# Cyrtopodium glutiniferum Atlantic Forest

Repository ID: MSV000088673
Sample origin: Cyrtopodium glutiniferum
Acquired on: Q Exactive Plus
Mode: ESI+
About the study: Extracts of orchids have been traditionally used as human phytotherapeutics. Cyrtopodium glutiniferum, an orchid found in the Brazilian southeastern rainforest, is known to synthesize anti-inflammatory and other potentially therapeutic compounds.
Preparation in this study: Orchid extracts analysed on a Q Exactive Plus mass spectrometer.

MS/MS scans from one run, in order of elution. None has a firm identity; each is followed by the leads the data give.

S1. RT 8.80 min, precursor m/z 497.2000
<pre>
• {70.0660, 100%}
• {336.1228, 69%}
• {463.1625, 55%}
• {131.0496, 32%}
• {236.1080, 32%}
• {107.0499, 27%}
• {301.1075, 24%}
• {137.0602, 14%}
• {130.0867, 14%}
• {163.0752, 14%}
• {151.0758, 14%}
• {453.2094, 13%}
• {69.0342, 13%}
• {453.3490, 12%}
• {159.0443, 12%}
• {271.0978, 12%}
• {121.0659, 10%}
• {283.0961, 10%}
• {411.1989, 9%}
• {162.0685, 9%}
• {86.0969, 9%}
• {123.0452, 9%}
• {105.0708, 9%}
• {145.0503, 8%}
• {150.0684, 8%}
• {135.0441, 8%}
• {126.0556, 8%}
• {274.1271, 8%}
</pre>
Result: Small ions: 131.0496 C9H7O+, 130.0867 C6H12NO2+, 107.0499 C7H7O+.

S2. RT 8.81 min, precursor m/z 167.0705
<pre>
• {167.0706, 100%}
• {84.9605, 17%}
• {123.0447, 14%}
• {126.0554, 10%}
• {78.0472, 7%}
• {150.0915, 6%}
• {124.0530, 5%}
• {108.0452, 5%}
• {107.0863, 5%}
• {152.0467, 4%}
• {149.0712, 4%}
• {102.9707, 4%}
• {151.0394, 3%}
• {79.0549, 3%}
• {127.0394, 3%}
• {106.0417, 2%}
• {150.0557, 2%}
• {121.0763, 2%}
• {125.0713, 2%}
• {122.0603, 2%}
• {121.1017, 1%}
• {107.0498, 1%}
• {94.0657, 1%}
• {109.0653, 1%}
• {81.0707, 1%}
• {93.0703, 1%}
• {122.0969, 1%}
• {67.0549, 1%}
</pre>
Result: The ion is C9H11O3+.

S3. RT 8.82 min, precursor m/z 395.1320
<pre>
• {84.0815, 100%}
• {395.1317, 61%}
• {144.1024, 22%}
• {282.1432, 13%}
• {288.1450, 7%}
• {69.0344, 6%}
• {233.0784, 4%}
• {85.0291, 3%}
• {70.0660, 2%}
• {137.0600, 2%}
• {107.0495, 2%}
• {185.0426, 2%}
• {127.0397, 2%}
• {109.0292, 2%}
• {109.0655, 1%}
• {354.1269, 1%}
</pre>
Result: Small ions: 144.1024 C7H14NO2+, 84.0815 C5H10N+, 69.0344 C4H5O+.

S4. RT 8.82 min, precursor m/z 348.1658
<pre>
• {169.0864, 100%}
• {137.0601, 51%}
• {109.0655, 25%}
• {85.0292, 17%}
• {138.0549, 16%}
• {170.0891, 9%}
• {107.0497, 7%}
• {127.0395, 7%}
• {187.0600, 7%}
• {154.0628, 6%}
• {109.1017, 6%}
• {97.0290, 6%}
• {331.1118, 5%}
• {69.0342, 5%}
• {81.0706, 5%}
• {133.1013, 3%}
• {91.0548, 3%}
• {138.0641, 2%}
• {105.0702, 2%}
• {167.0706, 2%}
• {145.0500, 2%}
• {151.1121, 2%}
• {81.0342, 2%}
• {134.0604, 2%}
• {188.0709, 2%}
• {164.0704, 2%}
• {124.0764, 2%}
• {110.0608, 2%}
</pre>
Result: [M+NH4]+ of C15H22O8; a weak lead is COc1cc(C)cc(OC)c1OC1OC(CO)C(O)C(O)C1O or something close to it.
Ranked candidates for C15H22O8 [M+NH4]+: COc1cc(C)cc(OC)c1OC1OC(CO)C(O)C(O)C1O 14%; other 86%

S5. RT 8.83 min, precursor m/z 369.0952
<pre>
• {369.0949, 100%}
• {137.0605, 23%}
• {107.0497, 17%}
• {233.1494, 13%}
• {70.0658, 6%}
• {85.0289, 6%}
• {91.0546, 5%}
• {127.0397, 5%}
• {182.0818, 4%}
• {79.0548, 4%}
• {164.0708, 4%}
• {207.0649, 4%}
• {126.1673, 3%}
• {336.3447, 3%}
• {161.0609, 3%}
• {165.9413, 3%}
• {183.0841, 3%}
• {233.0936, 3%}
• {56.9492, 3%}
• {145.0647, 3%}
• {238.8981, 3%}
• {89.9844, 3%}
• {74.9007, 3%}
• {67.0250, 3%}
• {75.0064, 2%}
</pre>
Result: Small ions: 137.0605 C8H9O2+, 107.0497 C7H7O+, 70.0658 C4H8N+.

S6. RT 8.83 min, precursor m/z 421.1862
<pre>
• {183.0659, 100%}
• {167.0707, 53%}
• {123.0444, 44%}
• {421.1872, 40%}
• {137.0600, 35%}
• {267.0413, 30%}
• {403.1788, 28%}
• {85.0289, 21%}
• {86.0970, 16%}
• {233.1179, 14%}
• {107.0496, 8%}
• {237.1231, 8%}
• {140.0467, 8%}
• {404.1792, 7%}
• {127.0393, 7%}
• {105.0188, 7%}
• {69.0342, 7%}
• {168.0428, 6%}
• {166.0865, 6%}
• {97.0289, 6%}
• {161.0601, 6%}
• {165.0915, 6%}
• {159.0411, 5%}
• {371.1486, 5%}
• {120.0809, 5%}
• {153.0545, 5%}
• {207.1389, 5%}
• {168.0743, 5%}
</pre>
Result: Small ions: 123.0444 C7H7O2+, 86.0970 C5H12N+, 85.0289 C4H5O2+.

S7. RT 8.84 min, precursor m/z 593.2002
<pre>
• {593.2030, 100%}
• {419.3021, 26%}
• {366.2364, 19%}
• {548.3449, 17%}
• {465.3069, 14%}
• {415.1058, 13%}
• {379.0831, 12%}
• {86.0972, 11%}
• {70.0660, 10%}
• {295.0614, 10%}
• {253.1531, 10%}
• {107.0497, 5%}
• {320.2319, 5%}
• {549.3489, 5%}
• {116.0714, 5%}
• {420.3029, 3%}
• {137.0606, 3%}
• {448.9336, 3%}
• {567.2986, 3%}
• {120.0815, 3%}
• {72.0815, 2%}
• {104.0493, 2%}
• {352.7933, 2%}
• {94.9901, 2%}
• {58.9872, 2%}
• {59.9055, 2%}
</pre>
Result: Small ions: 107.0497 C7H7O+, 86.0972 C5H12N+, 70.0660 C4H8N+.

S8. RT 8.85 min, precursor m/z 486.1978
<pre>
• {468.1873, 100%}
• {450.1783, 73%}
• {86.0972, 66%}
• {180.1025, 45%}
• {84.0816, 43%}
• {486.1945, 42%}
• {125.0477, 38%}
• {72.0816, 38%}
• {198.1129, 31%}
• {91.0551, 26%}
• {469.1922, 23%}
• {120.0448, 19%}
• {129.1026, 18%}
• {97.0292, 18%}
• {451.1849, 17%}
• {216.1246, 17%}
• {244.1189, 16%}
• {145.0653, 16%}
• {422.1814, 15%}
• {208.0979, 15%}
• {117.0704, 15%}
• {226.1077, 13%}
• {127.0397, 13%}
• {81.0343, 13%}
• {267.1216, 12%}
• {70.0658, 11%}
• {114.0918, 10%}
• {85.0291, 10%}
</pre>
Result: Neutral losses: 2 H2O to 450.1783. Ion C22H32NO11+, likely [M+H]+ of C22H31NO11; structure open.

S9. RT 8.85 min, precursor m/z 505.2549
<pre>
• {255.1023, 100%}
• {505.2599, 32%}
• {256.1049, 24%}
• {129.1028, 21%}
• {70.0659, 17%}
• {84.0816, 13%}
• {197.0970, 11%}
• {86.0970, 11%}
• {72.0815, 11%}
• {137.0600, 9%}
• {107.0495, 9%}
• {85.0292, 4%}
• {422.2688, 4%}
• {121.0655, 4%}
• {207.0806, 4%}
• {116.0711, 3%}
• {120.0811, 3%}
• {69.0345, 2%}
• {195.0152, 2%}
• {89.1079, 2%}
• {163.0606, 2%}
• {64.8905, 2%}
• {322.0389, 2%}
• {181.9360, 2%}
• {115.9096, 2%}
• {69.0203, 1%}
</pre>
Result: Small ions: 129.1028 C6H13N2O+, 84.0816 C5H10N+, 70.0659 C4H8N+. Candidate ion formulas, none certain: C26H37N2O8+ (91% of fragment height).

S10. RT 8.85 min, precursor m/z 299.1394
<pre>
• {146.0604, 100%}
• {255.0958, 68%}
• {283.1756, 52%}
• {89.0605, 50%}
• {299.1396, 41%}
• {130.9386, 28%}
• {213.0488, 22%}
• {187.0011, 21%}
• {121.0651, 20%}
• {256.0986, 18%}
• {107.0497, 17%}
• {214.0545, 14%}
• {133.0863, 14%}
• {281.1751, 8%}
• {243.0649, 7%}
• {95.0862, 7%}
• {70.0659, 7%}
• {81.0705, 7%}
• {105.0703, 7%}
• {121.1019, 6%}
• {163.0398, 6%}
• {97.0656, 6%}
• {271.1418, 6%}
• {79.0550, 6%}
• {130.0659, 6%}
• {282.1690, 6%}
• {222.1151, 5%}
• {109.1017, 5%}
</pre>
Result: Tentative composition C17H19N2O3+.

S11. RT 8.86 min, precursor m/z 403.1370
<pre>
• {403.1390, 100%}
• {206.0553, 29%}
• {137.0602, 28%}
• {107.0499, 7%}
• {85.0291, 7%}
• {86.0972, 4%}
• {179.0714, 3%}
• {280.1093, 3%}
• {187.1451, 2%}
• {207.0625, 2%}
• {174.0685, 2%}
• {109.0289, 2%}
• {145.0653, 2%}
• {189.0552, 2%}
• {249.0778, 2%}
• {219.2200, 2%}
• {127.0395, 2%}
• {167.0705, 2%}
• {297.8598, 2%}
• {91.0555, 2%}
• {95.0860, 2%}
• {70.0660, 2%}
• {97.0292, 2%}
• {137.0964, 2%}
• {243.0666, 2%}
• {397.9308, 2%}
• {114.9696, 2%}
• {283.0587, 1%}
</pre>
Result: Small ions: 107.0499 C7H7O+, 86.0972 C5H12N+, 85.0291 C4H5O2+.

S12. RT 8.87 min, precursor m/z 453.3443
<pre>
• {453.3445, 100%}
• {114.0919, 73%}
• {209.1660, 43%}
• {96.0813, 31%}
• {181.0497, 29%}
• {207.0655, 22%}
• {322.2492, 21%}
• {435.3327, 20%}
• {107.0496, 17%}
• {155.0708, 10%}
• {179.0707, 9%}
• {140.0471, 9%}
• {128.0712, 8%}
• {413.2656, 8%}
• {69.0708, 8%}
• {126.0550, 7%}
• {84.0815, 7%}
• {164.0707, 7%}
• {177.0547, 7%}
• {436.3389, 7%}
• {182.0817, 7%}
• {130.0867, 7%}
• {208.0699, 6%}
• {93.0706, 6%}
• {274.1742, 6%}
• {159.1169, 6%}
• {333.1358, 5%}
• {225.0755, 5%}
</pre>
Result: Tentative composition C24H45N4O4+.

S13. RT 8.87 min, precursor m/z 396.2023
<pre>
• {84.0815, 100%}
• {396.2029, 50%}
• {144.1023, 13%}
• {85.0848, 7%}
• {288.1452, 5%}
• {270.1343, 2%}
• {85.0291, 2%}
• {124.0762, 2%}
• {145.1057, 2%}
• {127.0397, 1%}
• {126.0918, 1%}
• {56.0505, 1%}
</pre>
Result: Tentative composition C20H30NO7+.

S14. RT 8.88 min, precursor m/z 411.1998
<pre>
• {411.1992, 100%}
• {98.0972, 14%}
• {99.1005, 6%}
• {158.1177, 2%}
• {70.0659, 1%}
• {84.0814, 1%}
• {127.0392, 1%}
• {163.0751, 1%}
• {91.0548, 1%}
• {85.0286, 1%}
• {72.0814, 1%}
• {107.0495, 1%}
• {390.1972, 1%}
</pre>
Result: The ion is C19H32NaO8+. Another ion of the same compound would help confirm this.

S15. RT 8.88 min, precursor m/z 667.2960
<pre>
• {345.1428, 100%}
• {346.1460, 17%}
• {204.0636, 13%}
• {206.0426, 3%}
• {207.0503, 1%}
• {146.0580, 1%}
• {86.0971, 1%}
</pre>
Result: Tentative composition C32H44N4NaO10+.

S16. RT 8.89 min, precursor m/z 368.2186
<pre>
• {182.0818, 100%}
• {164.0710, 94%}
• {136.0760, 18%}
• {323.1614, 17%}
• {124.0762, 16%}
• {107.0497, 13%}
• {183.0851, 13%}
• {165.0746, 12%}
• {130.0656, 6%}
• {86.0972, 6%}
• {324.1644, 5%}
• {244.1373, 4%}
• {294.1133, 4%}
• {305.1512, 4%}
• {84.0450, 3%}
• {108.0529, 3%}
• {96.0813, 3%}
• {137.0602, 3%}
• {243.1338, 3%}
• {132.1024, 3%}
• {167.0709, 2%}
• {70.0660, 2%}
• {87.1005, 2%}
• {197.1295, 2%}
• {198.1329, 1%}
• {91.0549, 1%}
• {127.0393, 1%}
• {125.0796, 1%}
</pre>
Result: Neutral losses: C2H7N to 323.1614. Small ions: 136.0760 C8H10NO+, 124.0762 C7H10NO+, 107.0497 C7H7O+. Candidate ion formulas, none certain: C18H30N3O5+ (75% of fragment height). If right, neutral C18H29N3O5, [M+H]+.

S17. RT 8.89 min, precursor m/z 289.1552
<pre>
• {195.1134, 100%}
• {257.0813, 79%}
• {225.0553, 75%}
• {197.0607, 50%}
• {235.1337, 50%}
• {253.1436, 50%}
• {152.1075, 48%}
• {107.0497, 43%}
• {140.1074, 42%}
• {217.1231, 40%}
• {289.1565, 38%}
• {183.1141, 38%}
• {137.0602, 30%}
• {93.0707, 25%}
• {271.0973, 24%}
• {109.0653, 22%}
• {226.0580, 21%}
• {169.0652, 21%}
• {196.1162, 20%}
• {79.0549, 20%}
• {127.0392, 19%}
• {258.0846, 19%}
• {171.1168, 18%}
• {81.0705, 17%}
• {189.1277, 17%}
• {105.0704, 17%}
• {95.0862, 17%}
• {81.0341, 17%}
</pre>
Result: Small ions: 152.1075 C9H14NO+, 140.1074 C8H14NO+, 107.0497 C7H7O+.

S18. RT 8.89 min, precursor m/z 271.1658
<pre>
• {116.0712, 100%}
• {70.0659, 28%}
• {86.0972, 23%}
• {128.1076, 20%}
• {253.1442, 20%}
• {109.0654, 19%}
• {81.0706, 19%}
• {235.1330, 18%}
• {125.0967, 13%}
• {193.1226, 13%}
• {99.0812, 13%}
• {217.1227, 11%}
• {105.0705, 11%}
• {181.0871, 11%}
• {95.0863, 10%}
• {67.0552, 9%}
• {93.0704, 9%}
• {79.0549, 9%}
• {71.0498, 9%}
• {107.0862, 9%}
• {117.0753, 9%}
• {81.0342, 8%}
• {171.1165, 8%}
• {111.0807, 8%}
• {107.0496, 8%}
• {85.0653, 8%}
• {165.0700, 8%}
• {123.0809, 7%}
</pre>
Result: Tentative composition C13H23N2O4+. The call may need more than this one scan.

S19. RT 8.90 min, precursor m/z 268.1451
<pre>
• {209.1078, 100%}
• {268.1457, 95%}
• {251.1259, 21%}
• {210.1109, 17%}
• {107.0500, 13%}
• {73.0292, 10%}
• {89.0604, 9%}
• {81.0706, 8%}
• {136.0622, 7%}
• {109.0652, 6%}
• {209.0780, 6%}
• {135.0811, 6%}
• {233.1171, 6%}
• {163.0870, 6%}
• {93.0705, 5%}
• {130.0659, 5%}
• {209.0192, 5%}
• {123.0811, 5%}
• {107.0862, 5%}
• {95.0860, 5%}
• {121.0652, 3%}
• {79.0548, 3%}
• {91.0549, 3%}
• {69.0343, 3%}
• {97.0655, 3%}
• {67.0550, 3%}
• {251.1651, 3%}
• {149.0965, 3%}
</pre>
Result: Small ions: 109.0652 C7H9O+, 107.0500 C7H7O+, 81.0706 C6H9+. Candidate ion formulas, none certain: C16H18N3O+ (60% of fragment height). If right, neutral C16H17N3O, [M+H]+.
